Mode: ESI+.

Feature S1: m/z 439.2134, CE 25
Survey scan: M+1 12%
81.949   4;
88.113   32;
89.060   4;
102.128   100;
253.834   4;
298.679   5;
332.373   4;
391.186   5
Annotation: Formula candidates: C27H27N4O2+, score 0.41. Small ions: 102.128 C6H16N+, 88.113 C5H14N+. RT 742 s.

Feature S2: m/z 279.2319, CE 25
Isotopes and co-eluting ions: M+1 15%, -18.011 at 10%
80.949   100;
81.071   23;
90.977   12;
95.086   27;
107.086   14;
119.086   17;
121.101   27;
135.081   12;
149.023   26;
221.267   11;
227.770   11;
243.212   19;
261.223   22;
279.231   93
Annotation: Mass differences fit H2O to 261.223, 2 H2O to 243.212. Small ions: 135.081 C9H11O+, 121.101 C9H13+, 119.086 C9H11+, 107.086 C8H11+, 95.086 C7H11+, 81.071 C6H9+. RT 742 s.

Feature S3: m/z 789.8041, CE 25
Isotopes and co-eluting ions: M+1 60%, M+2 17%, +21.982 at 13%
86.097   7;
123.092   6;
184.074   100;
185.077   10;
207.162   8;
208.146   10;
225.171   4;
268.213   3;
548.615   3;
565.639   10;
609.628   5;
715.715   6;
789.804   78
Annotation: Small ions: 123.092 C7H11N2+, 86.097 C5H12N+. RT 742 s.

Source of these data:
Source: Homo sapiens
Instrument: Thermo Q Exactive Orbitrap
Sample metadata: blank or medium control
Extract: methanol-chloroform lipid extraction
Material: renal cancer cells
Method: positive ion mode
Medium: DMEM with 10% fetal bovine serum
Strain: RCC4
Genotype: control shRNA (shNC)
Data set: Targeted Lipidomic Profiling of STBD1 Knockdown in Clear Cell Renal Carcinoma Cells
